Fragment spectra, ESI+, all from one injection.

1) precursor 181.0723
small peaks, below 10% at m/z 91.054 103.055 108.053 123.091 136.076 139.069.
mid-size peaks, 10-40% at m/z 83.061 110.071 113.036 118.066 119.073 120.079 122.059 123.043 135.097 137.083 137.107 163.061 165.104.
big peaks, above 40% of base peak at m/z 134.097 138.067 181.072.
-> Ion formula C7H9N4O2+; adduct and structure open. tR 0.5 min.

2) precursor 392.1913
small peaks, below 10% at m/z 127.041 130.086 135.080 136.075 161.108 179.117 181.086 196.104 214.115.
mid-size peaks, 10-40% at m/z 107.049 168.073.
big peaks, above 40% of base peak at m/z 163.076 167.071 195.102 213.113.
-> Tentatively Dihydrosyringin, COc1cc(CCCO)cc(OC)c1OC1OC(CO)C(O)C(O)C1O or a related isomer (C17H26O9, [M+NH4]+). Class: Organooxygen compounds. tR 2.5 min.
Annotated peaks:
- 107.049 C7H7O+
- 135.080 C9H11O+
- 163.076 C10H11O2+
- 167.071 C9H11O3+
- 181.086 C10H13O3+
- 195.102 C11H15O3+ loss of C6H15NO6
- 213.113 C11H17O4+ loss of C6H13NO5
Ranked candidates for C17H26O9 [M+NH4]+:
- 0.58 Dihydrosyringin, COc1cc(CCCO)cc(OC)c1OC1OC(CO)C(O)C(O)C1O
- 0.42 other

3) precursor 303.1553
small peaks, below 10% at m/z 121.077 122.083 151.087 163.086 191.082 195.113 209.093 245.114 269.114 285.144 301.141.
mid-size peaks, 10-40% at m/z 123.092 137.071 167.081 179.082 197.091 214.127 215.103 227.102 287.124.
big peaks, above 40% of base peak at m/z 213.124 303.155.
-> Ion C13H23N2O6+, likely [M+H]+ of C13H22N2O6; structure open. tR 0.3 min.
Annotated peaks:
- 121.077 C7H9N2+ loss of C6H14O6
- 123.092 C7H11N2+ loss of C6H12O6
- 137.071 C7H9N2O+ loss of C6H14O5
- 151.087 C8H11N2O+ loss of C5H12O5
- 191.082 C10H11N2O2+ loss of C3H12O4
- 195.113 C10H15N2O2+ loss of C3H8O4
- 209.093 C10H13N2O3+ loss of C3H10O3
- 213.124 C10H17N2O3+ loss of C3H6O3
- 215.103 C9H15N2O4+ loss of C4H8O2
- 245.114 C10H17N2O5+ loss of C3H6O
- 269.114 C12H17N2O5+ loss of CH6O
- 287.124 C12H19N2O6+ loss of CH4
- 303.155 precursor
Ranked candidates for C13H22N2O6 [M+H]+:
- 0.05 CC(c1cnc(CC(O)C(O)CO)cn1)C(O)C(O)CO
- 0.03 Palythinol, COC1=C(NC(C)CO)CC(O)(CO)CC1=NCC(=O)O
- 0.03 COC1=C(NCC(C)O)CC(O)(CO)CC1=NCC(=O)O
- 0.89 other

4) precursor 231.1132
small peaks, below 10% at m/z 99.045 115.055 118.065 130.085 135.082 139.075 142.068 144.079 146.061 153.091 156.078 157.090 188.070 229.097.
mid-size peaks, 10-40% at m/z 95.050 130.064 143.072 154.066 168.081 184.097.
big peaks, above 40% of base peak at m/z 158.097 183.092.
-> Likely Tetrahydroharman-3-carboxylic acid, CC1NC(C(=O)O)Cc2c1[nH]c1ccccc21 (C13H14N2O2, [M+H]+). tR 2.5 min.
Annotated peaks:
- 95.050 C6H7O+ loss of C7H8N2O
- 99.045 C5H7O2+ loss of C8H8N2
- 115.055 C9H7+ loss of C4H8N2O2
- 118.065 C8H8N+ loss of C5H7NO2
- 130.064 C9H8N+ indolylmethyl (quinolinium)
- 139.075 C8H11O2+ loss of C5H4N2
- 143.072 C10H9N+•
- 146.061 C9H8NO+ loss of C4H7NO
- 153.091 C9H13O2+ loss of C4H2N2
- 154.066 C11H8N+ loss of C2H7NO2
- 158.097 C11H12N+ loss of C2H3NO2
- 168.081 C12H10N+ loss of CH5NO2
- 183.092 C12H11N2+ loss of CH4O2
Ranked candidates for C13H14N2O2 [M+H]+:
- 0.72 Tetrahydroharman-3-carboxylic acid, CC1NC(C(=O)O)Cc2c1[nH]c1ccccc21
- 0.07 CC1NCC(C(=O)O)c2c1[nH]c1ccccc21
- 0.21 other

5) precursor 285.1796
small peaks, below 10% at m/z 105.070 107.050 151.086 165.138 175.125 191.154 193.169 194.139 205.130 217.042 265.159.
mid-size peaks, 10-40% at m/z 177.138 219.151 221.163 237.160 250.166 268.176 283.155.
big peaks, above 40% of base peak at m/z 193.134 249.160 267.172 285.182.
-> Ion C14H25N2O4+, likely [M+H]+ of C14H24N2O4; structure open. tR 2.2 min.
Annotated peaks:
- 105.070 C8H9+ loss of C6H16N2O4
- 107.050 C7H7O+ loss of C7H18N2O3
- 151.086 C8H11N2O+ loss of C6H14O3
- 177.138 C11H17N2+ loss of C3H8O4
- 191.154 C12H19N2+ loss of C2H6O4
- 193.134 C11H17N2O+ loss of C3H8O3
- 237.160 C13H21N2O2+ loss of CH4O2
- 249.160 C14H21N2O2+ loss of 2 H2O
- 267.172 C14H23N2O3+ loss of H2O
- 285.182 precursor
Ranked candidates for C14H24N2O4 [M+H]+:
- 0.15 CC(C)(C)CCc1cn2c(n1)C(O)C(O)C(O)C2CO
- 0.03 CCCCCCc1cnc(C(O)C(O)C(O)CO)cn1 (in silico)
- 0.82 other

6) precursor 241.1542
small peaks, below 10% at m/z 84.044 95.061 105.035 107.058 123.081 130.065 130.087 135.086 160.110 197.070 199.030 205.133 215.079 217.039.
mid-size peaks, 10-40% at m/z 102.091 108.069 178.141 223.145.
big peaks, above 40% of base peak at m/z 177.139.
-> Formula candidates: C12H21N2O3+ 0.71. If right, neutral C12H20N2O3, [M+H]+. If C12H21N2O3+: main product ions: 223.145 C12H19N2O2+, 205.133 C12H17N2O+, 177.139 C11H17N2+, 130.087 C6H12NO2+, 130.065 C9H8N+, 123.081 C8H11O+, 102.091 C5H12NO+, 95.061 C5H7N2+, 84.044 C4H6NO+. Mass differences fit CH2O2 + H2O to 177.139. tR 1.9 min.

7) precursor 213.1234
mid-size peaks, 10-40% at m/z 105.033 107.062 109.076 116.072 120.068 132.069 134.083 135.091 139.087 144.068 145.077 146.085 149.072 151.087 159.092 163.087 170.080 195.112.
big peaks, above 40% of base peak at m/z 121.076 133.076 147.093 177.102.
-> Tentative composition C10H17N2O3+. tR 0.6 min.
Annotated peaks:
- 105.033 C7H5O+ loss of C3H12N2O2
- 109.076 C6H9N2+ loss of C4H8O3
- 116.072 C5H10NO2+ loss of C5H7NO
- 120.068 C7H8N2+•
- 121.076 C7H9N2+ loss of C3H8O3
- 132.069 C8H8N2+•
- 133.076 C8H9N2+ loss of C2H8O3
- 134.083 C8H10N2+•
- 139.087 C7H11N2O+ loss of C3H6O2
- 144.068 C9H8N2+•
- 145.077 C9H9N2+ loss of CH8O3
- 146.085 C9H10N2+•
- 147.093 C9H11N2+ loss of CH6O3
- 149.072 C8H9N2O+ loss of C2H8O2
- 151.087 C8H11N2O+ loss of C2H6O2
- 159.092 C10H11N2+ loss of 3 H2O
- 163.087 C9H11N2O+ loss of CH6O2
- 177.102 C10H13N2O+ loss of 2 H2O
- 195.112 C10H15N2O2+ loss of H2O
Ranked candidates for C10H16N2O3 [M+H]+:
- 0.10 OCCc1cnc(CCO)c(CCO)n1 (in silico)
- 0.90 other

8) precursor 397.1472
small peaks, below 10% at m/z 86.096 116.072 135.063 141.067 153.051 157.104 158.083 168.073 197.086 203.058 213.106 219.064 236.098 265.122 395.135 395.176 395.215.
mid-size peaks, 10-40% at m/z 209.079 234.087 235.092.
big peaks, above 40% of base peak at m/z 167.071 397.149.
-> Fragments with one fitting formula: 86.096 C5H12N+. tR 2.4 min.

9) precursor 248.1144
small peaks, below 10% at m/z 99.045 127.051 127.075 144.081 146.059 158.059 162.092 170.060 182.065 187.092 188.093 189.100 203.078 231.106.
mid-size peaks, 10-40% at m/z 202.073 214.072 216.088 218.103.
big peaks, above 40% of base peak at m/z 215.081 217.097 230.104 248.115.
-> Ion C11H14N5O2+, likely [M+H]+ of C11H13N5O2; structure open. tR 0.9 min.
Annotated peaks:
- 99.045 C5H7O2+ loss of C6H7N5
- 127.051 C5H7N2O2+ loss of C6H7N3
- 127.075 C7H11O2+ loss of C4H3N5
- 202.073 C9H8N5O+ loss of C2H6O
- 214.072 C10H8N5O+ loss of CH6O
- 215.081 C10H9N5O+•
- 216.088 C10H10N5O+ loss of CH4O
- 217.097 C10H11N5O+•
- 230.104 C11H12N5O+ loss of H2O
- 248.115 precursor
Ranked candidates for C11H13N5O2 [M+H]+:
- 0.17 CC(CO)c1cn2c3nc[nH]c3c(=O)n(C)c2n1 (in silico)
- 0.83 other

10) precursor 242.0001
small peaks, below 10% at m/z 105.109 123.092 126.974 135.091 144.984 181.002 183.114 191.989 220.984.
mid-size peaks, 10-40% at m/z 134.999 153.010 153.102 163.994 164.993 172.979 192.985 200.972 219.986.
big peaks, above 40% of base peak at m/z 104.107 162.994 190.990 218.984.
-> No annotation. tR 0.2 min.

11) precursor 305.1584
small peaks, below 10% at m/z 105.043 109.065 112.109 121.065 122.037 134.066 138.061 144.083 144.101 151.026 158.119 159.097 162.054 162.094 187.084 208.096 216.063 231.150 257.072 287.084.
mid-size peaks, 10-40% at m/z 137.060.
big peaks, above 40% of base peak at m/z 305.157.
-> Tentative composition C12H26NaO7+. This ion alone may not settle the call. tR 1.6 min.

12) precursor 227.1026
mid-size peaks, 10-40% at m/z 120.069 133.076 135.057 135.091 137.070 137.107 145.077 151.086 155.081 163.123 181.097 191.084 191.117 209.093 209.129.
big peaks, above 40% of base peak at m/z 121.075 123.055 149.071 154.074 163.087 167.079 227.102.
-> Tentative composition C10H15N2O4+. tR 0.5 min.
Annotated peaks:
- 120.069 C7H8N2+•
- 121.075 C7H9N2+ loss of C3H6O4
- 123.055 C6H7N2O+ loss of C4H8O3
- 133.076 C8H9N2+ loss of C2H6O4
- 135.091 C8H11N2+ loss of C2H4O4
- 137.070 C7H9N2O+ loss of C3H6O3
- 137.107 C8H13N2+ loss of C2H2O4
- 149.071 C8H9N2O+ loss of C2H6O3
- 154.074 C7H10N2O2+•
- 155.081 C7H11N2O2+ loss of C3H4O2
- 163.087 C9H11N2O+ loss of CH2O2 + H2O
- 181.097 C9H13N2O2+ loss of CH2O2
- 209.093 C10H13N2O3+ loss of H2O
- 227.102 precursor

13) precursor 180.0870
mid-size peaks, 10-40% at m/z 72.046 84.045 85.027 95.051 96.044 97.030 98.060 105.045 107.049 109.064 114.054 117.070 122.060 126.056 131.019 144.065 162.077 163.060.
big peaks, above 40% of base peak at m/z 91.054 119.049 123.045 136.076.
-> Ion C6H14NO5+, likely [M+H]+ of C6H13NO5; structure open. Some main peaks are unassigned, so the spectrum may be mixed. tR 0.3 min.

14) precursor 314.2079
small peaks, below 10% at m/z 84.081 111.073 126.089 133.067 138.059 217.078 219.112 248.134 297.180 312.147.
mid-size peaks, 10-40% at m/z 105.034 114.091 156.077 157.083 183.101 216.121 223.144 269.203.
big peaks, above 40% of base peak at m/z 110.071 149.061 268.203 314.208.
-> Tentative composition C15H28N3O4+. tR 1.1 min.
Annotated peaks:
- 84.081 C5H10N+
- 105.034 C7H5O+
- 110.071 C5H8N3+
- 114.091 C6H12NO+
- 149.061 C9H9O2+ loss of C6H19N3O2
- 156.077 C6H10N3O2+ loss of C9H18O2
- 183.101 C8H13N3O2+•
- 219.112 C12H15N2O2+ loss of C3H13NO2
- 223.144 C12H19N2O2+ loss of C3H9NO2
- 268.203 C14H26N3O2+ loss of CH2O2
- 314.208 precursor

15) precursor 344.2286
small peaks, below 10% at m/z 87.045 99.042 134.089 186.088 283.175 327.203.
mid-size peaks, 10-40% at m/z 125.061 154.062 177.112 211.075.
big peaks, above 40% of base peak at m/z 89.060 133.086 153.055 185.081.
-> Likely heptaethylene glycol, OCCOCCOCCOCCOCCOCCOCCO (C14H30O8, [M+NH4]+). Class: Organooxygen compounds. tR 2.5 min.
Annotated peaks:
- 87.045 C4H7O2+
- 89.060 C4H9O2+
- 125.061 C7H9O2+
- 133.086 C6H13O3+
- 153.055 C8H9O3+ loss of C6H25NO5
- 154.062 C8H10O3+•
- 177.112 C8H17O4+ loss of C6H17NO4
- 185.081 C9H13O4+ loss of C5H21NO4
- 283.175 C12H27O7+ loss of C2H7NO
- 327.203 C14H31O8+ loss of NH3
Ranked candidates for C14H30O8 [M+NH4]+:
- 0.82 heptaethylene glycol, OCCOCCOCCOCCOCCOCCOCCO
- 0.18 other

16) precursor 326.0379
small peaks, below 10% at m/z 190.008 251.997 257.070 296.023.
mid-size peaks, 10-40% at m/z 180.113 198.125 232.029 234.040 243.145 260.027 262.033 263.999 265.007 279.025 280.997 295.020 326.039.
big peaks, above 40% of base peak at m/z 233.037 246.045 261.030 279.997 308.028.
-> Likely Urothion, CSc1c(C(O)CO)sc2nc3nc(N)[nH]c(=O)c3nc12 (C11H11N5O3S2, [M+H]+). tR 1.4 min.
Annotated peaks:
- 232.029 C9H6N5OS+ loss of C2H6O2S
- 246.045 C10H8N5OS+ loss of CH4O2S
- 260.027 C7H10N5O2S2+ loss of C4H2O
- 279.025 C10H9N5OS2+•
- 279.997 C9H6N5O2S2+ loss of C2H6O
- 295.020 C10H9N5O2S2+•
- 308.028 C11H10N5O2S2+ loss of H2O
- 326.039 precursor
Ranked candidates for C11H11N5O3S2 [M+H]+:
- 0.77 Urothion, CSc1c(C(O)CO)sc2nc3nc(N)[nH]c(=O)c3nc12
- 0.23 other

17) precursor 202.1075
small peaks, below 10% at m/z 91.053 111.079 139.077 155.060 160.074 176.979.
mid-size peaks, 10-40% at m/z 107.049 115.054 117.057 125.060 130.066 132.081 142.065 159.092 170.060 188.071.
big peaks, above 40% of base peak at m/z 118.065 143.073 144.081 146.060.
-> Fragments with one fitting formula: 159.092 C10H11N2+. tR 0.9 min.

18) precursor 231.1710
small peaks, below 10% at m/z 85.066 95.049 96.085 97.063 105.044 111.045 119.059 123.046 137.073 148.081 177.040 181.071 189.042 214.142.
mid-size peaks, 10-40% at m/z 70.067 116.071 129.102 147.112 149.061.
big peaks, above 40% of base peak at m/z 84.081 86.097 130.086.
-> Ion C11H23N2O3+, likely [M+H]+ of C11H22N2O3; structure open. Class: Carboxylic acids and derivatives. tR 0.7 min.
Annotated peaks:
- 84.081 C5H10N+ loss of C6H13NO3
- 86.097 C5H12N+ loss of C6H11NO3
- 95.049 C6H7O+ loss of C5H16N2O2
- 111.045 C6H7O2+ loss of C5H16N2O
- 116.071 C5H10NO2+ loss of C6H13NO
- 129.102 C6H13N2O+ loss of C5H10O2
- 130.086 C6H12NO2+ loss of C5H11NO
Ranked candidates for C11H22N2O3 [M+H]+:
- 0.19 6-amino-2-(2-methylbutanoylamino)hexanoic acid, CCC(C)C(=O)NC(CCCCN)C(=O)O
- 0.06 6-amino-2-(3-methylbutanoylamino)hexanoic acid, CC(C)CC(=O)NC(CCCCN)C(=O)O
- 0.75 other

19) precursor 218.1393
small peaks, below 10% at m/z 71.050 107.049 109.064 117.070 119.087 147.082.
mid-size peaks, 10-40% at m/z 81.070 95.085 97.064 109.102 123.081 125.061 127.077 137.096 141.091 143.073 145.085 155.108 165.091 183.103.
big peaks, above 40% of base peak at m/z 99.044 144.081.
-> Ion C10H20NO4+, likely [M+NH4]+ of C10H16O4; structure open. tR 1.5 min.
Annotated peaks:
- 71.050 C4H7O+ loss of C6H13NO3
- 81.070 C6H9+ loss of C4H11NO4
- 95.085 C7H11+ loss of C3H9NO4
- 99.044 C5H7O2+ loss of C5H13NO2
- 107.049 C7H7O+ loss of C3H13NO3
- 109.102 C8H13+ loss of C2H7NO4
- 117.070 C9H9+ loss of CH11NO4
- 123.081 C8H11O+ loss of C2H9NO3
- 125.061 C7H9O2+ loss of C3H11NO2
- 137.096 C9H13O+ loss of CH7NO3
- 141.091 C8H13O2+ loss of C2H7NO2
- 155.108 C9H15O2+ loss of CH5NO2
- 165.091 C10H13O2+ loss of 2 H2O + NH3
- 183.103 C10H15O3+ loss of H2O + NH3
Ranked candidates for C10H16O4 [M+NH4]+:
- 0.32 6,9-dioxo-decanoic acid, CC(=O)CCC(=O)CCCCC(=O)O
- 0.03 4-acetyl-4-hydroxyoctane-2,7-dione, CC(=O)CCC(O)(CC(C)=O)C(C)=O
- 0.65 other

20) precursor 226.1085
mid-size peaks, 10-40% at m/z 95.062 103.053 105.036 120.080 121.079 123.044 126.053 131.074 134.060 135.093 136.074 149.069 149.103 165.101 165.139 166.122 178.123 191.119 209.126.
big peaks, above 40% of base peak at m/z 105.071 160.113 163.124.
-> Fragments with one fitting formula: 163.124 C10H15N2+, 105.071 C8H9+. tR 0.7 min.

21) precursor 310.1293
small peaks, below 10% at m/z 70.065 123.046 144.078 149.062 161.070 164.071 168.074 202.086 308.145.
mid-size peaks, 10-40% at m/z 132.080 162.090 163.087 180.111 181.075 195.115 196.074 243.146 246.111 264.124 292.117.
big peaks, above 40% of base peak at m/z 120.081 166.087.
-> Tentative composition C15H20NO6+. Class: Carboxylic acids and derivatives. tR 0.6 min.
Annotated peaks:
- 70.065 C4H8N+
- 120.081 C8H10N+ loss of C7H10O6
- 164.071 C9H10NO2+ loss of C6H10O4
- 166.087 C9H12NO2+ loss of C6H8O4
- 196.074 C10H12O4+•
- 202.086 C12H12NO2+ loss of C3H8O4
- 264.124 C14H18NO4+ loss of CH2O2

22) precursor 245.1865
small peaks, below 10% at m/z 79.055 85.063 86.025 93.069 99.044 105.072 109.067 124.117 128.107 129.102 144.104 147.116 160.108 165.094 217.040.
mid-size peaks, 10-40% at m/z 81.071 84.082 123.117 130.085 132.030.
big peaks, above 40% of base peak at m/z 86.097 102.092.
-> Tentative composition C12H25N2O3+. The call may need more than this one scan. tR 1.8 min.
Annotated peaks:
- 79.055 C6H7+ loss of C6H18N2O3
- 81.071 C6H9+ loss of C6H16N2O3
- 86.097 C5H12N+ loss of C7H13NO3
- 93.069 C7H9+ loss of C5H16N2O3
- 99.044 C5H7O2+ loss of C7H18N2O
- 102.092 C5H12NO+ loss of C7H13NO2
- 123.117 C9H15+ loss of C3H10N2O3
- 128.107 C7H14NO+ loss of C5H11NO2
- 129.102 C6H13N2O+ loss of C6H12O2
Ranked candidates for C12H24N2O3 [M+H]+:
- 0.07 Leucylleucine, CC(C)CC(N)C(=O)NC(CC(C)C)C(=O)O
- 0.04 Isoleucylisoleucine, CCC(C)C(N)C(=O)NC(C(=O)O)C(C)CC
- 0.04 H-Leu-Ile-OH, CCC(C)C(NC(=O)C(N)CC(C)C)C(=O)O
- 0.85 other

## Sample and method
Species: Mus musculus
Acquired on: impact
Preparation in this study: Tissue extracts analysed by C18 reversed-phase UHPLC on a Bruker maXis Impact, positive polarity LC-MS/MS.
Method: C18 RP-UHPLC positive maXis Impact
Treatment: Trichomonas colonization
Material: vagina
